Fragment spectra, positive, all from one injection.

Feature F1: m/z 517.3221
89.060 (1000) = C4H9O2+
59.050 (918) = C3H7O+
103.076 (886) = C5H11O2+
133.086 (486) = C6H13O3+
147.102 (162) = C7H15O3+
87.044 (116) = C4H7O2+
177.112 (76) = C8H17O4+
490.481 (54)
206.235 (48)
156.174 (44)
143.857 (40)
Annotation: Tentatively COCCOCCOCCOCCOCCOCCOCCOCCOCCOCCOCCO (C23H48O12, [M+H]+). Class: Organooxygen compounds. Retention 2.8 min.
Candidates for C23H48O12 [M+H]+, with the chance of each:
COCCOCCOCCOCCOCCOCCOCCOCCOCCOCCOCCO: 0.64
other: 0.36

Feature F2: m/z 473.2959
89.060 (1000) = C4H9O2+
59.050 (996) = C3H7O+
103.075 (952) = C5H11O2+
133.086 (519) = C6H13O3+
147.102 (260) = C7H15O3+
177.113 (71) = C8H17O4+
87.044 (59) = C4H7O2+
117.091 (36)
177.091 (32)
73.065 (31)
131.070 (28)
163.075 (21)
100.076 (21)
237.743 (20)
Annotation: Tentatively COCCOCCOCCOCCOCCOCCOCCOCCOCCOCCO (C21H44O11, [M+H]+). Class: Organooxygen compounds. Retention 2.8 min.
Candidates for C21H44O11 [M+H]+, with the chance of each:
COCCOCCOCCOCCOCCOCCOCCOCCOCCOCCO: 0.53
other: 0.47

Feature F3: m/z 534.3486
89.060 (1000) = C4H9O2+
103.075 (974) = C5H11O2+ (piece *CCOCCOC)
59.050 (913) = C3H7O+
133.086 (594) = C6H13O3+
147.102 (283) = C7H15O3+ (piece *CCOCCOCCOC)
177.112 (131) = C8H17O4+
87.044 (102) = C4H7O2+
73.065 (36)
131.070 (32)
117.091 (32)
221.138 (13)
517.322 (11)
175.096 (10)
Annotation: [M+NH4]+ of C23H48O12, probably COCCOCCOCCOCCOCCOCCOCCOCCOCCOCCOCCO. Class: Organooxygen compounds. Retention 2.8 min.
Candidates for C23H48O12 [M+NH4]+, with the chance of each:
COCCOCCOCCOCCOCCOCCOCCOCCOCCOCCOCCO: 0.72
other: 0.28

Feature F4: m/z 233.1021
95.013 (1000) = C5H3O2+ (C5H14O4 lost)
139.039 (716) = C7H7O3+ (C3H10O3 lost)
141.018 (633)
157.050 (549) = C7H9O4+ (C3H8O2 lost)
85.029 (475) = C4H5O2+ (C6H12O4 lost)
115.039 (324) = C5H7O3+ (C5H10O3 lost)
113.023 (298) = C5H5O3+ (C5H12O3 lost)
129.018 (292) = C5H5O4+ (C5H12O2 lost)
57.034 (236) = C3H5O+ (C7H12O5 lost)
97.029 (191) = C5H5O2+ (C5H12O4 lost)
169.050 (186) = C8H9O4+ (C2H8O2 lost)
185.081 (171) = C9H13O4+ (CH4O2 lost)
215.092 (149) = C10H15O5+ (H2O lost)
103.003 (147) = C3H3O4+ (C7H14O2 lost)
Annotation: Tentatively 2-[(1S)-1,2-dihydroxyethyl]-3,4-diethoxy-2H-furan-5-one, CCOC1=C(OCC)C(C(O)CO)OC1=O (C10H16O6, [M+H]+). Retention 2.3 min.
Candidates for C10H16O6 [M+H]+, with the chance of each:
2-[(1S)-1,2-dihydroxyethyl]-3,4-diethoxy-2H-furan-5-one, CCOC1=C(OCC)C(C(O)CO)OC1=O: 0.65
other: 0.35

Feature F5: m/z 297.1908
103.075 (1000) = C5H11O2+ (C8H18O5 lost)
59.050 (970) = C3H7O+
89.060 (830) = C4H9O2+
133.086 (357) = C6H13O3+ (C7H16O4 lost)
147.101 (152) = C7H15O3+ (C6H14O4 lost)
99.045 (67) = C5H7O2+ (C8H22O5 lost)
133.065 (49) = C9H9O+ (C4H20O6 lost)
109.065 (46) = C7H9O+ (C6H20O6 lost)
177.112 (44) = C8H17O4+ (C5H12O3 lost)
107.050 (44) = C7H7O+ (C6H22O6 lost)
131.049 (38)
95.050 (32)
279.121 (32)
87.044 (31)
Annotation: Tentatively hexaethylene glycol monomethyl ether, COCCOCCOCCOCCOCCOCCO (C13H28O7, [M+H]+). Class: Organooxygen compounds. Retention 2.3 min.
Candidates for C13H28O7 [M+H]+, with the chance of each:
hexaethylene glycol monomethyl ether, COCCOCCOCCOCCOCCOCCO: 0.69
other: 0.31

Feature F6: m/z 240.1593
123.080 (1000) = C8H11O+ (C5H11NO2 lost)
240.160 (559) = precursor
100.076 (377) = C5H10NO+ (C8H12O2 lost)
121.101 (184) = C9H13+ (C4H9NO3 lost)
69.070 (169) = C5H9+ (C8H13NO3 lost)
100.112 (141) = C6H14N+ (C7H8O3 lost)
198.222 (119)
97.101 (114) = C7H13+ (C6H9NO3 lost)
60.045 (101) = C2H6NO+ (C11H16O2 lost)
83.086 (98) = C6H11+ (C7H11NO3 lost)
123.117 (81) = C9H15+ (C4H7NO3 lost)
142.087 (75) = C7H12NO2+ (C6H10O lost)
142.123 (71) = C8H16NO+ (C5H6O2 lost)
111.117 (63) = C8H15+ (C5H7NO3 lost)
Annotation: Best ion formula, uncertain: C13H22NO3+. Retention 10.2 min.

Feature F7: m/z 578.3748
89.060 (1000) = C4H9O2+
103.075 (942) = C5H11O2+ (piece *CCOCCOC)
59.050 (920) = C3H7O+
133.086 (572) = C6H13O3+
147.102 (299) = C7H15O3+ (piece *CCOCCOCCOC)
177.112 (127) = C8H17O4+
87.044 (107) = C4H7O2+
117.091 (53) = C6H13O2+
73.065 (50) = C4H9O+
131.070 (34)
221.139 (15)
175.097 (15)
161.117 (12)
130.086 (11)
Annotation: [M+NH4]+ of C25H52O13, probably COCCOCCOCCOCCOCCOCCOCCOCCOCCOCCOCCOCCO. Class: Organooxygen compounds. Retention 2.9 min.
Candidates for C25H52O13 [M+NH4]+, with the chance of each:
COCCOCCOCCOCCOCCOCCOCCOCCOCCOCCOCCOCCO: 0.73
other: 0.27

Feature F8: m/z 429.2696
59.050 (1000) = C3H7O+
89.060 (870) = C4H9O2+
103.075 (812) = C5H11O2+ (piece *CCOCCOC)
133.086 (432) = C6H13O3+
147.102 (149) = C7H15O3+ (piece *CCOCCOCCOC)
313.329 (92)
87.044 (80) = C4H7O2+
313.299 (74)
86.097 (52)
181.050 (52) = C9H9O4+
302.252 (49)
347.099 (46)
376.719 (45)
256.922 (44)
Annotation: [M+H]+ of C19H40O10, probably nonaethylene glycol monomethyl ether, COCCOCCOCCOCCOCCOCCOCCOCCOCCO. Class: Organooxygen compounds. Retention 2.7 min.
Candidates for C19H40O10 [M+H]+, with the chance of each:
nonaethylene glycol monomethyl ether, COCCOCCOCCOCCOCCOCCOCCOCCOCCO: 0.71
other: 0.29

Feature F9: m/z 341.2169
59.050 (1000) = C3H7O+
103.075 (779) = C5H11O2+
89.060 (764) = C4H9O2+
133.086 (446) = C6H13O3+
147.102 (140) = C7H15O3+ (C8H18O5 lost)
109.065 (55) = C7H9O+
177.112 (54) = C8H17O4+ (C7H16O4 lost)
95.049 (46) = C6H7O+
99.044 (44) = C5H7O2+
119.085 (42) = C9H11+
135.080 (41) = C9H11O+
125.096 (38)
137.059 (37)
87.044 (35)
Annotation: Tentatively COCCOCCOCCOCCOCCOCCOCCO (C15H32O8, [M+H]+). Class: Organooxygen compounds. Retention 2.5 min.
Candidates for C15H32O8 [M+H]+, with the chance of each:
COCCOCCOCCOCCOCCOCCOCCO: 0.63
other: 0.37

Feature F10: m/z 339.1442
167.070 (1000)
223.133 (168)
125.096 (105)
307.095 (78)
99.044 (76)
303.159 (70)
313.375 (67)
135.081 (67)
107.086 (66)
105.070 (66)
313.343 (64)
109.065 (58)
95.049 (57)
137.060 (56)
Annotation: Candidate ion formulas, none certain: C17H23O7+ (82% of fragment height). If right, neutral C17H22O7, [M+H]+. Under C17H23O7+: fragments: 223.133 C13H19O3+, 167.070 C9H11O3+, 137.060 C8H9O2+, 135.081 C9H11O+, 125.096 C8H13O+, 109.065 C7H9O+, 107.086 C8H11+, 105.070 C8H9+, 99.044 C5H7O2+, 95.049 C6H7O+. Retention 3.7 min.

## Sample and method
Sample origin: Homo sapiens
MS platform: Q Exactive
Material: skin swab
Title: Pharm vs Control Skin study
Accession: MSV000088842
